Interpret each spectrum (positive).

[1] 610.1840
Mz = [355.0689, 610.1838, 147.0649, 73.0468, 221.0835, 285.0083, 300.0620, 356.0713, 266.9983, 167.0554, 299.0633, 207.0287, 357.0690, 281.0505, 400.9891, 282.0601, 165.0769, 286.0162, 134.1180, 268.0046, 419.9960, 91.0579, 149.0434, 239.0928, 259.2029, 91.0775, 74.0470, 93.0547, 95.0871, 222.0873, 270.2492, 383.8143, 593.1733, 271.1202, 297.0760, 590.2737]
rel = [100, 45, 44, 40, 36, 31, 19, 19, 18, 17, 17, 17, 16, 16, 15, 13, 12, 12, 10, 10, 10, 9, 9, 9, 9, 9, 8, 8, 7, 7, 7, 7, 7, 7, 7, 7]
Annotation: By mass alone: 134.1180 C6H16NO2+, 93.0547 C3H9O3+. It comes off at 17.5 min.

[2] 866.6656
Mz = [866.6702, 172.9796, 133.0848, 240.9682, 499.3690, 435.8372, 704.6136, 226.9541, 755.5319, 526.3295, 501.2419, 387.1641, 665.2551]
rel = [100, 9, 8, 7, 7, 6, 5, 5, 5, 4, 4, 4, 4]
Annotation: Best ion formula, uncertain: C48H93NNaO10+. It comes off at 17.6 min.

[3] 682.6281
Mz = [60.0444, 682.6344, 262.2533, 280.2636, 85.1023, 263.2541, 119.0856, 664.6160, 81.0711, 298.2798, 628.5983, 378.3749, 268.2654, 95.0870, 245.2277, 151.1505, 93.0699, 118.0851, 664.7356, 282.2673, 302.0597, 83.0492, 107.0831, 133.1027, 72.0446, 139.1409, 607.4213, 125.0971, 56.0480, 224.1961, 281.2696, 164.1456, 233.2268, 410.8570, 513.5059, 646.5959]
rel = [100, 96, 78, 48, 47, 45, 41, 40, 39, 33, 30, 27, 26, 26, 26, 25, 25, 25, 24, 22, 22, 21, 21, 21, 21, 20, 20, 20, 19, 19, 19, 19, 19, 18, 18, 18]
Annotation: Ion formula C42H84NO5+; adduct and structure open. This scan alone may not settle the call. It comes off at 17.7 min.

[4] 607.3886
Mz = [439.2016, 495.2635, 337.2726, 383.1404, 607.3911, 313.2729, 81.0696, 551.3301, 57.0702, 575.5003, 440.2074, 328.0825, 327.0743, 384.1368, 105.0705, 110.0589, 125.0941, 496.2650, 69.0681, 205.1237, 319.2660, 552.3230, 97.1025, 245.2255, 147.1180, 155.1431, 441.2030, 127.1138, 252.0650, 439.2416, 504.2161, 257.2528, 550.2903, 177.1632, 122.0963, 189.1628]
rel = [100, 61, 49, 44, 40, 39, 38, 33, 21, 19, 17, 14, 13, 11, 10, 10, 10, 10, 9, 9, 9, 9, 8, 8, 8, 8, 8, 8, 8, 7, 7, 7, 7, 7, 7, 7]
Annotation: C38H56O4P+; most likely C38H55O4P as [M+H]+. No structure assigned. Likely class: Organic phosphoric acids and derivatives. (p = 0.90). It comes off at 17.7 min.
Fragment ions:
- 607.3911 C38H56O4P+ (precursor)
- 551.3301 C34H48O4P+ (C4H8 lost)
- 495.2635 C30H40O4P+ (C8H16 lost)
- 439.2416 C27H36O3P+ (C11H20O lost)
- 439.2016 C26H32O4P+ (C12H24 lost)
- 383.1404 C22H24O4P+
- 328.0825 C18H17O4P+•
- 245.2255 C18H29+
- 189.1628 C14H21+
- 177.1632 C13H21+
- 155.1431 C10H19O+
- 105.0705 C8H9+
- 81.0696 C6H9+
- 57.0702 C4H9+
Ranked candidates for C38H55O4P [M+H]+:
- 0.12 CC(C)(C)c1ccc(OP(=O)(Oc2ccc(C(C)(C)C)cc2C(C)(C)C)Oc2ccc(C(C)(C)C)cc2C(C)(C)C)cc1 (in silico)
- 0.03 (2-tert-butylphenyl) bis(2,4-ditert-butylphenyl) phosphate, CC(C)(C)c1ccc(OP(=O)(Oc2ccccc2C(C)(C)C)Oc2ccc(C(C)(C)C)cc2C(C)(C)C)c(C(C)(C)C)c1
- 0.85 other

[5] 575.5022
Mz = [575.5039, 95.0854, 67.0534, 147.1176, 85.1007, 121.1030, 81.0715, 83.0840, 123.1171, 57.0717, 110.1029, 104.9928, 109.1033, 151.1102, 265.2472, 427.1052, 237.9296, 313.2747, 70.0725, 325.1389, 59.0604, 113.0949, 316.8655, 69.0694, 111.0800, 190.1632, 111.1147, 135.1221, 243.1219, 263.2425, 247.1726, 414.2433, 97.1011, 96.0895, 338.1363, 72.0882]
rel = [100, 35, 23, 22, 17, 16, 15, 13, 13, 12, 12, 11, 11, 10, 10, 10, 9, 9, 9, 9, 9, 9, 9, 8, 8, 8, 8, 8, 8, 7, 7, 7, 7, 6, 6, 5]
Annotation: Best ion formula, uncertain: C37H67O4+. It comes off at 17.7 min.

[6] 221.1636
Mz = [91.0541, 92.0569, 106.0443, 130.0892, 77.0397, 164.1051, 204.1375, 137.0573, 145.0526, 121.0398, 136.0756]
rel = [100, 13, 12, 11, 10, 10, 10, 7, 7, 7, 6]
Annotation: C13H21N2O+; most likely C13H20N2O as [M+H]+. No structure assigned. This scan alone may not settle the call. (p = 0.78). It comes off at 17.8 min.
Fragment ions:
- 204.1375 C13H18NO+ (NH3 lost)
- 136.0756 C8H10NO+ (C5H11N lost)
- 121.0398 C6H5N2O+ (C7H16 lost)
- 91.0541 C7H7+ (C6H14N2O lost)

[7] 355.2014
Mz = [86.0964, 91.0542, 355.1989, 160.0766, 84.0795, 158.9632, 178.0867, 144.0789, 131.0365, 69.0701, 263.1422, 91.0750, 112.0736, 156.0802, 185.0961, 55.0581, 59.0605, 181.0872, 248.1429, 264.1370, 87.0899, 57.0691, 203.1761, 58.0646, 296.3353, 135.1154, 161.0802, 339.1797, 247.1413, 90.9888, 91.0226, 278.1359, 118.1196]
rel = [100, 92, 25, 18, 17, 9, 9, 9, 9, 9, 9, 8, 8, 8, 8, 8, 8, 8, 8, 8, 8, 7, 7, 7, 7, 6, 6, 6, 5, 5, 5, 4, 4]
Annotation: Candidate ion formulas, none certain: C21H27N2O3+ (79% of fragment height). By mass alone: 156.0802 C11H10N+, 91.0750 C4H11O2+, 91.0542 C7H7+, 86.0964 C5H12N+, 84.0795 C5H10N+, 69.0701 C5H9+, 59.0605 C2H7N2+, 58.0646 C3H8N+, 57.0691 C4H9+. Often a marker: 91.0542 (benzyl or tropylium), 86.0964 (leucine or isoleucine immonium), 84.0795 (lysine or pipecolate immonium); isomers are possible. It comes off at 17.8 min.

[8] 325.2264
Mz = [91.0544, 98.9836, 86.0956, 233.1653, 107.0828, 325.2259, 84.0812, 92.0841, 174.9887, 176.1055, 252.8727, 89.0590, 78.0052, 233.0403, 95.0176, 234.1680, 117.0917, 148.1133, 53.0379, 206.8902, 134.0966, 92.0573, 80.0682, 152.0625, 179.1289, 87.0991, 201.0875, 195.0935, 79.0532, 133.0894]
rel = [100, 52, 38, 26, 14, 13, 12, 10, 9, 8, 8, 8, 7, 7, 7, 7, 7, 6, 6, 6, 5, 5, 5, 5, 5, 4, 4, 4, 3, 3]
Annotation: [M]+ of C21H29N2O, probably Denatonium, CC[N+](CC)(CC(=O)Nc1c(C)cccc1C)Cc1ccccc1. Likely class: Carboxylic acids and derivatives. (p = 0.86). It comes off at 17.8 min.
Fragment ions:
- 325.2259 C21H29N2O+ (precursor)
- 233.1653 C14H21N2O+ (C7H8 lost)
- 176.1055 C11H14NO+ (C10H15N lost)
- 134.0966 C9H12N+ (C12H17NO lost)
- 91.0544 C7H7+ benzyl/tropylium
- 86.0956 C5H12N+
- 84.0812 C5H10N+
- 53.0379 C4H5+
Ranked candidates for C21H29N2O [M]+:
- 0.86 Denatonium, CC[N+](CC)(CC(=O)Nc1c(C)cccc1C)Cc1ccccc1
- 0.14 other

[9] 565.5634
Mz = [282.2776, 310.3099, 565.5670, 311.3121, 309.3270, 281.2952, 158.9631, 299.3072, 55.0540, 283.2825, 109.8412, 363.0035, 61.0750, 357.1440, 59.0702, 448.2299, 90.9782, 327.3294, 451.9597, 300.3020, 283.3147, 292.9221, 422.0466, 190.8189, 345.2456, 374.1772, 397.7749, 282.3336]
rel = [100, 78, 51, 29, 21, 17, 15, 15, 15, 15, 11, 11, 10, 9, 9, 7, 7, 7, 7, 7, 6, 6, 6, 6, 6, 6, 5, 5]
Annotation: [M+H]+ of C36H72N2O2; probably N-[2-(hexadecanoylamino)ethyl]octadecanamide, CCCCCCCCCCCCCCCCCC(=O)NCCNC(=O)CCCCCCCCCCCCCCC or a near isomer. Likely class: Fatty Acyls. (p = 0.75). It comes off at 17.9 min.
Fragment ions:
- 565.5670 C36H73N2O2+ (precursor)
- 310.3099 C20H40NO+
- 309.3270 C20H41N2+
- 299.3072 C18H39N2O+
- 282.2776 C18H36NO+
- 281.2952 C18H37N2+
- 61.0750 C2H9N2+
- 55.0540 C4H7+
Ranked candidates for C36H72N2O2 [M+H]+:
- 0.75 N-[2-(hexadecanoylamino)ethyl]octadecanamide, CCCCCCCCCCCCCCCCCC(=O)NCCNC(=O)CCCCCCCCCCCCCCC
- 0.25 other

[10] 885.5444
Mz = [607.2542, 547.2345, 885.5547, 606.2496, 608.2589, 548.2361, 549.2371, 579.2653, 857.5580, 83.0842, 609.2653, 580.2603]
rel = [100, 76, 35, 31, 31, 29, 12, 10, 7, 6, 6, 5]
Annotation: C55H73N4O6+; most likely C55H72N4O6 as [M+H]+. No structure assigned. Likely class: Tetrapyrroles and derivatives. (p = 0.88). It comes off at 18.0 min.
Fragment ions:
- 885.5547 C55H73N4O6+ (precursor)
- 857.5580 C54H73N4O5+ (CO lost)
- 609.2653 C35H37N4O6+
- 607.2542 C35H35N4O6+
- 606.2496 C35H34N4O6+•
- 547.2345 C33H31N4O4+
- 83.0842 C6H11+
Ranked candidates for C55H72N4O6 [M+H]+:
- 0.30 C=CC1=C(C)C2=NC1=CC1=NC(=C(CC)C1=CO)C=c1[nH]c3c(c1C)C(=O)C(C(=O)OC)C=3C1=NC(=C2)C(C)C1CCC(=O)OCC=C(C)CCCC(C)CCCC(C)CCCC(C)C
- 0.07 C=CC1=C(C)C2=NC1=CC1=NC(=CC3=NC4=C(C5=NC(=C2)C(C)C5CCC(=O)OCC=C(C)CCCC(C)CCCC(C)CCCC(C)C)C(O)(C(=O)OC)C(=O)C4=C3C)C(CC)=C1C
- 0.04 C=CC1=C2C=C3N=C(C=c4[nH]c5c(c4C)C(=O)C(C(=O)OC)C=5C4=NC(=CC(=N2)C1=CO)C(C)C4CCC(=O)OCC=C(C)CCCC(C)CCCC(C)CCCC(C)C)C(CC)=C3C
- 0.59 other

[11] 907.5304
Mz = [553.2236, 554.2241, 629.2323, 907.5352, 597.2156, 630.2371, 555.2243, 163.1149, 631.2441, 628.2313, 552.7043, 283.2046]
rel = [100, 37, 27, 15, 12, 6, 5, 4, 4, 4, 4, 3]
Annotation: Best ion formula, uncertain: C55H72N4NaO6+. (p = 0.51). It comes off at 18.0 min.
Fragment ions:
- 907.5352 C55H72N4NaO6+ (precursor)
- 629.2323 C35H34N4NaO6+
Ranked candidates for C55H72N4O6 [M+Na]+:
- 0.12 Pheophytin-b, C=Cc1c(C)c2cc3nc(c4c5[nH]c(cc6nc(cc1[nH]2)C(C=O)=C6CC)c(C)c5C(=O)C4C(=O)OC)C(CCC(=O)OCC=C(C)CCCC(C)CCCC(C)CCCC(C)C)C3C
- 0.88 other

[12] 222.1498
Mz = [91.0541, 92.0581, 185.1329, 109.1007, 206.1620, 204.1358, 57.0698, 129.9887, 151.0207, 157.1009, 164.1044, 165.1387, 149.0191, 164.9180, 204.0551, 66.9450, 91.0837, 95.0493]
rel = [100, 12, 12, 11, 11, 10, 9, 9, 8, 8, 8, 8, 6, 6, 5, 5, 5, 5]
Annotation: Best ion formula, uncertain: C13H20NO2+. This scan alone may not settle the call. (p = 0.89). It comes off at 18.0 min.
Fragment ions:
- 157.1009 C12H13+ (CH7NO2 lost)
- 109.1007 C8H13+ (C5H7NO2 lost)
- 95.0493 C6H7O+ (C7H13NO lost)
- 91.0541 C7H7+ (C6H13NO2 lost)
- 57.0698 C4H9+ (C9H11NO2 lost)

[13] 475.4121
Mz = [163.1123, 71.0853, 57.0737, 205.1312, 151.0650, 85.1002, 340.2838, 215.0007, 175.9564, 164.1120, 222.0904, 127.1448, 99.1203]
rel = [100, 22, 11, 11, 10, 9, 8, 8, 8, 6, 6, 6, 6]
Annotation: Best ion formula, uncertain: C31H55O3+. Likely class: Fatty Acyls. (p = 0.90). It comes off at 18.2 min.
Fragment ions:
- 163.1123 C11H15O+
- 85.1002 C6H13+
- 71.0853 C5H11+
Ranked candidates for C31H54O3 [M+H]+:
- 0.05 octadecyl 3-(3-butyl-4-hydroxyphenyl)propanoate, CCCCCCCCCCCCCCCCCCOC(=O)CCc1ccc(O)c(CCCC)c1
- 0.04 octadecan-2-yl 3-(3-butyl-4-hydroxyphenyl)propanoate, CCCCCCCCCCCCCCCCC(C)OC(=O)CCc1ccc(O)c(CCCC)c1
- 0.04 octadecyl 3-(3-tert-butyl-4-hydroxyphenyl)propanoate, CCCCCCCCCCCCCCCCCCOC(=O)CCc1ccc(O)c(C(C)(C)C)c1
- 0.87 other

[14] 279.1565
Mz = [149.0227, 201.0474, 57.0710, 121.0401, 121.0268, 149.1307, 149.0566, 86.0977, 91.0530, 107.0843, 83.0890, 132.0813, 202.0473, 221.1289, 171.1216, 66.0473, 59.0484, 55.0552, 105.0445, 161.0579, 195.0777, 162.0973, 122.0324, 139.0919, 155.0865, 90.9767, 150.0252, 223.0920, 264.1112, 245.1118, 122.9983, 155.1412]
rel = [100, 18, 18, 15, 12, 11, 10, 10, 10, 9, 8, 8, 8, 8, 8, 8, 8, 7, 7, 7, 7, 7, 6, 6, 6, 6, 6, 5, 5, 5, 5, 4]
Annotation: By mass alone: 132.0813 C9H10N+, 59.0484 C3H7O+, 57.0710 C4H9+, 55.0552 C4H7+. It comes off at 18.2 min.

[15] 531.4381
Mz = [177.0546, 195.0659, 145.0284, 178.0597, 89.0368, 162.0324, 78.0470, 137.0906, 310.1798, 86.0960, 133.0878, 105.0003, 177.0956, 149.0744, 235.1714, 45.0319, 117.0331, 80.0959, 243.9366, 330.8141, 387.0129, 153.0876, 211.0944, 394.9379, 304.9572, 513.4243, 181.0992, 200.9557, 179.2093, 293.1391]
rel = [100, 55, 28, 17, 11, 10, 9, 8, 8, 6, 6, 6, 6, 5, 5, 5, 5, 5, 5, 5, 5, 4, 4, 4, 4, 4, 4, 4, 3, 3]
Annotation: Ion formula C34H59O4+; adduct and structure open. This scan alone may not settle the call. (p = 0.93). It comes off at 18.3 min.
Fragment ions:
- 211.0944 C11H15O4+
- 195.0659 C10H11O4+
- 177.0546 C10H9O3+
- 145.0284 C9H5O2+
- 117.0331 C8H5O+

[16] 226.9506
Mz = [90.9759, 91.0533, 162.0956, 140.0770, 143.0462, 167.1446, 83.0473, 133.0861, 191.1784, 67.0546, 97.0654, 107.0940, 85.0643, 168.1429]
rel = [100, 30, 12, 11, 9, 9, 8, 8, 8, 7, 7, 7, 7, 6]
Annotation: No annotation. It comes off at 18.3 min.

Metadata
Source: Nepenthes x ventrata
Instrument: Bruker Daltonics maXis series
Study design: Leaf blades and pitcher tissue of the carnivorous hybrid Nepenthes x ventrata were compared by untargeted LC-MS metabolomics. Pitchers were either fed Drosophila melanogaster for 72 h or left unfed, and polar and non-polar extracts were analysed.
Time: 72 h
Treatment: untreated (no prey)
Extract: non-polar (MTBE)
Material: pitcher tissue
Method: diluted 1:10 injection, positive mode
Title: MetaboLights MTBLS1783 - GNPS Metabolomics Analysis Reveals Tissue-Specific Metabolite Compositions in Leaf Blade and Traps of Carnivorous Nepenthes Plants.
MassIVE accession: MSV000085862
